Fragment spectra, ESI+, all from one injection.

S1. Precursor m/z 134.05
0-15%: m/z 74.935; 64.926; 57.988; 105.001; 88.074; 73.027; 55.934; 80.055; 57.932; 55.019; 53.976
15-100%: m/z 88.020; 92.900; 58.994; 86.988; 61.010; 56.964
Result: Reads as inorganic or metal-containing ion. A better scan would help confirm this. Retention 329 s.

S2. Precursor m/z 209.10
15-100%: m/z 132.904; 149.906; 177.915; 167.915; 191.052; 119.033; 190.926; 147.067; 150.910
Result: Reads as inorganic or metal-containing ion. Retention 328 s.

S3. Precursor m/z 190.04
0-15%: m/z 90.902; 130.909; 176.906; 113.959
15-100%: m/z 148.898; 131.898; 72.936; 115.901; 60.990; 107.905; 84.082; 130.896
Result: Reads as inorganic or metal-containing ion. The spectrum may be mixed. Retention 336 s.

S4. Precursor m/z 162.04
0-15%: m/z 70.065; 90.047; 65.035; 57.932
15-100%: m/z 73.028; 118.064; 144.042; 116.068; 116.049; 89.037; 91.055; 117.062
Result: No formula scored well. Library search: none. Retention 345 s.

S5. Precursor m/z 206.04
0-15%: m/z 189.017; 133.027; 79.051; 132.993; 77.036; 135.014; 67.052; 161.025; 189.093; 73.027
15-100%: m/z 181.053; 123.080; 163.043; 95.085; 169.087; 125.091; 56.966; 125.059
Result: No formula scored well. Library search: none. Retention 329 s.

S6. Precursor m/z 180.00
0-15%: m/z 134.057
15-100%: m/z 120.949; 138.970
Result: Reads as inorganic or metal-containing ion. A better scan would help confirm this. Retention 325 s.

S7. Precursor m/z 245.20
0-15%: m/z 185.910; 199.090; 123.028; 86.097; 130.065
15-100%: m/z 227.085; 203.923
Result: Reads as inorganic or metal-containing ion. A better scan would help confirm this. Retention 325 s.

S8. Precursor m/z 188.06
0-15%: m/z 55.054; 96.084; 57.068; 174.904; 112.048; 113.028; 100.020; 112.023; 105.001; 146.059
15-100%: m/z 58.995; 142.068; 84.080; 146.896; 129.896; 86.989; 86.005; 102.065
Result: Reads as inorganic or metal-containing ion. A better scan would help confirm this. Retention 335 s.

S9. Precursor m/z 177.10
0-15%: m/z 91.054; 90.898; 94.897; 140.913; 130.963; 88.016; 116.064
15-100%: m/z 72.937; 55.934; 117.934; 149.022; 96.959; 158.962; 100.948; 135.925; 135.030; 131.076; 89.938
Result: Reads as inorganic or metal-containing ion. Retention 332 s.

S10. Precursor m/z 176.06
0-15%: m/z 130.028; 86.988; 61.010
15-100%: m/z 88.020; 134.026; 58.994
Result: Reads as inorganic or metal-containing ion. A better scan would help confirm this. Retention 331 s.

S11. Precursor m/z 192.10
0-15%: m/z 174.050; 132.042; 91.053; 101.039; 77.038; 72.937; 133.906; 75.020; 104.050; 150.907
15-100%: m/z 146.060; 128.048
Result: Reads as inorganic or metal-containing ion. A better scan would help confirm this. The spectrum may be mixed. Retention 345 s.

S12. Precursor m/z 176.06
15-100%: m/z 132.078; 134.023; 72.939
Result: Reads as inorganic or metal-containing ion. A better scan would help confirm this. Retention 338 s.

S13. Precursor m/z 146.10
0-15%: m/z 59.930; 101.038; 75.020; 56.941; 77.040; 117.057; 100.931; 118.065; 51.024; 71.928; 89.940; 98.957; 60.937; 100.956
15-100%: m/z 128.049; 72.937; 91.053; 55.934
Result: Reads as inorganic or metal-containing ion. A better scan would help confirm this. Retention 346 s.

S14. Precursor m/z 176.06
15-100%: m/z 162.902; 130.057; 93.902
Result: Reads as inorganic or metal-containing ion. A better scan would help confirm this. Retention 342 s.

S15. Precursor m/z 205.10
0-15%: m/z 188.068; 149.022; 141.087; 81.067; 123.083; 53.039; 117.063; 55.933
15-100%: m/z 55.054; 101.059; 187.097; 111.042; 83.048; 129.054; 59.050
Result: Reads as inorganic or metal-containing ion. A better scan would help confirm this. Retention 334 s.

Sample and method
Organism or sample type: Mus musculus
Instrument: ABI Sciex 5600 TripleTOF
Sample: genotype: wild type; treatment: PCB126; material: serum; chromatography: Reversed phase; ACQUITY UPLC BEH C18 (100 x 2.1mm,1.7um)
Title: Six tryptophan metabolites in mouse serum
